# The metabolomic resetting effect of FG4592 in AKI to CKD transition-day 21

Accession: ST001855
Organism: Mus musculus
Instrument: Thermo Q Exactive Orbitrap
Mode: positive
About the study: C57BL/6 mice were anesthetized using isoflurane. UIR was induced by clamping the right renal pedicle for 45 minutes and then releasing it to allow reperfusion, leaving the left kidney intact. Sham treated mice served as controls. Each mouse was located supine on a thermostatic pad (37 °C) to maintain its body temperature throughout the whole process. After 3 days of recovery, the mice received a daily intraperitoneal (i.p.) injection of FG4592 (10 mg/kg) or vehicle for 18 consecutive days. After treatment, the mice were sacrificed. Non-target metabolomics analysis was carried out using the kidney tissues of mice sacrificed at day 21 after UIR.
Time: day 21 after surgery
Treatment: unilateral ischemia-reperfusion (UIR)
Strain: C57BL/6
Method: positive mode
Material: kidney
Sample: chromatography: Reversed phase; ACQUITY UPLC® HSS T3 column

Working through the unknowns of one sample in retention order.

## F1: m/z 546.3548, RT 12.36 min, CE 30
184.073 (I=100) = C5H15NO4P+ / 104.107 (I=79) = C5H14NO+ / 86.097 (I=15) = C5H12N+ / 146.982 (I=10) / 341.305 (I=5) = C21H41O3+ / 528.348 (I=4) / 185.077 (I=4) / 487.278 (I=4) / 60.081 (I=3) / 125.000 (I=3)
105.111 (I=3)
What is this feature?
Probably LPC 20:3, C28H52NO7P, as [M+H]+. Estimated probability 0.71.

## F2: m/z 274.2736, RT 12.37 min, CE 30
274.274 (I=100) = C16H36NO2+ (precursor) / 212.237 (I=22) = C14H30N+ (C2H6O2 lost) / 256.263 (I=3) = C16H34NO+ (H2O lost) / 106.086 (I=3) = C4H12NO2+ (C12H24 lost) / 88.076 (I=2) = C4H10NO+ (C12H26O lost) / 213.240 (I=2) / 57.071 (I=1)
Which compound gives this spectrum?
Tentatively Lauryldiethanolamine, CCCCCCCCCCCCN(CCO)CCO or a related isomer (C16H35NO2, [M+H]+). Likely class: Organonitrogen compounds. Estimated probability 0.69.
Candidates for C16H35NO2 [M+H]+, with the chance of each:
0.69 Lauryldiethanolamine, CCCCCCCCCCCCN(CCO)CCO
0.31 other

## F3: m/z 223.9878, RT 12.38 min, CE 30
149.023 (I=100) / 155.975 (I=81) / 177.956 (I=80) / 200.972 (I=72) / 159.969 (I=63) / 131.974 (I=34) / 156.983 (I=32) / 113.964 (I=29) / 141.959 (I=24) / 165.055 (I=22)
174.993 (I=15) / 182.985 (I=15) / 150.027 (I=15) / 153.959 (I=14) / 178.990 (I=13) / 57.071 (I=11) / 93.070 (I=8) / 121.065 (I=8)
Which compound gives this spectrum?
Likely inorganic or metal-containing ion. Estimated probability 0.80.

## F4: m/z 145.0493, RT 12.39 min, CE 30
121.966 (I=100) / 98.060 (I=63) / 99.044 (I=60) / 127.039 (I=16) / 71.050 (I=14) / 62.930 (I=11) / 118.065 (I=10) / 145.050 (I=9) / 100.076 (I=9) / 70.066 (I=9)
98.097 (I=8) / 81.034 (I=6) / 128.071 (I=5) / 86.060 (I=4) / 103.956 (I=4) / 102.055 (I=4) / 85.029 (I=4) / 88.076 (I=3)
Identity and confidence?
Ion formula C6H9O4+; adduct and structure open. Much of the strong signal is not assigned to this ion. The spectrum may be mixed.

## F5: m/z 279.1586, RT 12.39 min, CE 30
149.023 (I=100) = C8H5O3+ (C8H18O lost) / 57.071 (I=28) = C4H9+ / 150.027 (I=4)
What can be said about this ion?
Tentatively Dibutyl phthalate, CCCCOC(=O)c1ccccc1C(=O)OCCCC or a related isomer (C16H22O4, [M+H]+). Likely class: Benzene and substituted derivatives. Estimated probability 0.55.
Candidates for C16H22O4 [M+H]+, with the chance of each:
0.55 Dibutyl phthalate, CCCCOC(=O)c1ccccc1C(=O)OCCCC
0.11 Diisobutyl phthalate, CC(C)COC(=O)c1ccccc1C(=O)OCC(C)C
0.34 other

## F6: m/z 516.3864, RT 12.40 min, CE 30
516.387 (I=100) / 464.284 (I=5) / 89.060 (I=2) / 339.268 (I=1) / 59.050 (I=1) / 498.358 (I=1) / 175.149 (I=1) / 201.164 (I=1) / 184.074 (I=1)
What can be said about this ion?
Ion formula C26H55NNaO7+; adduct and structure open. Another ion of the same compound would help confirm this.

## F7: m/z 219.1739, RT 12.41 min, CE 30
219.174 (I=100) = C15H23O+ (precursor) / 203.143 (I=8) = C14H19O+ (CH4 lost) / 155.933 (I=3) / 162.127 (I=2) / 90.055 (I=1) / 173.944 (I=1) / 137.922 (I=1)
Which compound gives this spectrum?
Ion formula probably C15H23O+. Estimated probability 0.82.

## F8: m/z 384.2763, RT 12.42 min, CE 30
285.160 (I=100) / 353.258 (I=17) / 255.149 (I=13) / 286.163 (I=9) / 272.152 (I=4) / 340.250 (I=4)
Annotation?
No annotation.

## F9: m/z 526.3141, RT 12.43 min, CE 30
184.073 (I=100) = C5H15NO4P+ / 341.305 (I=87) = C21H41O3+ (C3H8NO6P lost) / 88.040 (I=42) = C3H6NO2+ / 185.077 (I=27) / 104.107 (I=25) = C5H14NO+ / 155.010 (I=24) = C3H8O5P+ / 106.050 (I=18) = C3H8NO3+ / 342.309 (I=13) / 95.086 (I=11) = C7H11+ / 354.300 (I=9) = C21H40NO3+ (C3H9O6P lost)
71.086 (I=9) = C5H11+ / 57.071 (I=8) = C4H9+ / 86.097 (I=7) = C5H12N+ / 186.078 (I=7) / 173.020 (I=7) = C3H10O6P+ / 81.070 (I=6) = C6H9+ / 385.273 (I=6) = C18H42O6P+ (C6H7NO3 lost) / 85.102 (I=5) = C6H13+
What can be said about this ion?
Tentatively the lipid LPS 18:0 (C24H48NO9P, [M+H]+). Estimated probability 0.91.

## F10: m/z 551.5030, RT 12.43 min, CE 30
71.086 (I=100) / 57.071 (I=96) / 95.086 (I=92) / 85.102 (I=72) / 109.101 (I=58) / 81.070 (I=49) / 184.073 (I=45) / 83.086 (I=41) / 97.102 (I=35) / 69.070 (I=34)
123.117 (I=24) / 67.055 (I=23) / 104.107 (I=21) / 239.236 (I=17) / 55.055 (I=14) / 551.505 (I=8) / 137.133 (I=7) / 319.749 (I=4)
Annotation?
Low-mass fragments fit 137.133 C10H17+, 123.117 C9H15+, 109.101 C8H13+, 104.107 C5H14NO+, 97.102 C7H13+, 95.086 C7H11+, 85.102 C6H13+, 83.086 C6H11+, 81.070 C6H9+, 71.086 C5H11+, 69.070 C5H9+, 67.055 C5H7+. Possible markers: 104.107 (choline).

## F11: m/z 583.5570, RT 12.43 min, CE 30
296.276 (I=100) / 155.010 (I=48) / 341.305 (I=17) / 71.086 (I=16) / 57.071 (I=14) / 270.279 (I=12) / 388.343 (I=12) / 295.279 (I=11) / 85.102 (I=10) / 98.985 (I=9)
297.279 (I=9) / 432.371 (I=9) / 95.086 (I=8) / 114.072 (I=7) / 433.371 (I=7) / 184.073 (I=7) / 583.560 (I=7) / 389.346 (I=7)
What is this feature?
Low-mass fragments fit 85.102 C6H13+, 71.086 C5H11+.

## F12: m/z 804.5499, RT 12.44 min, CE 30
146.982 (I=100) = C2H5NaO4P+ / 184.073 (I=46) / 86.097 (I=37) = C5H12N+ / 621.483 (I=29) / 599.503 (I=12) / 81.070 (I=9) = C6H9+ / 95.086 (I=9) = C7H11+ / 465.238 (I=7) = C23H39NaO6P+ / 622.488 (I=3) / 188.008 (I=3)
67.055 (I=2)
Best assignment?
Ion formula probably C44H80NNaO8P+. Likely class: Glycerophospholipids. Estimated probability 0.62.

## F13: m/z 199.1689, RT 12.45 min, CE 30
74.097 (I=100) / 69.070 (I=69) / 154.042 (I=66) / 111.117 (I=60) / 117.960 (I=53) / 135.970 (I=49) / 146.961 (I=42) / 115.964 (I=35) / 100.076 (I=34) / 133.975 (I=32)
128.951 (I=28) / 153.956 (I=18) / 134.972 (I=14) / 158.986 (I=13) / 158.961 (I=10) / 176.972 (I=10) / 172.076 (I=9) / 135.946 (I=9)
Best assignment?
Ion formula probably C12H23O2+. Much of the strong signal is not assigned to this ion. The spectrum may be mixed.

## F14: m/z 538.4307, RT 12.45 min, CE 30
388.342 (I=100) = C22H46NO4+ (C6H14O4 lost) / 538.432 (I=77) = C28H60NO8+ (precursor) / 155.010 (I=12) / 389.344 (I=11) / 184.073 (I=7) / 344.316 (I=7) = C20H42NO3+ (C8H18O5 lost) / 98.984 (I=5) / 89.060 (I=5) / 104.107 (I=4) / 311.237 (I=4)
293.226 (I=4) / 432.368 (I=3) / 300.290 (I=3) / 220.154 (I=3) / 133.101 (I=3)
Best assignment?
Ion formula probably C28H60NO8+. The call may need more than this one scan. Estimated probability 0.61.

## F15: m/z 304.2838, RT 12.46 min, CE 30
304.285 (I=100) = C17H38NO3+ (precursor) / 122.081 (I=61) = C4H12NO3+ (C13H26 lost) / 57.071 (I=26) = C4H9+ / 71.086 (I=24) = C5H11+ / 74.061 (I=22) = C3H8NO+ / 85.102 (I=19) = C6H13+ / 256.263 (I=16) = C16H34NO+ (CH4O2 lost) / 58.066 (I=13) = C3H8N+ / 88.076 (I=9) = C4H10NO+ / 56.050 (I=9) = C3H6N+
118.086 (I=6) = C5H12NO2+ (C12H26O lost) / 86.060 (I=5) = C4H8NO+ / 60.045 (I=4) = C2H6NO+ / 113.060 (I=1) / 286.274 (I=1) / 97.101 (I=1)
What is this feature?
Ion C17H38NO3+, likely [M+H]+ of C17H37NO3; structure open. Likely class: Organonitrogen compounds. Estimated probability 0.83.
Candidates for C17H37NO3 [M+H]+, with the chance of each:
0.49 N,N-bis(2-hydroxyethyl)tridecan-1-amine oxide, CCCCCCCCCCCCC[N+]([O-])(CCO)CCO
0.51 other
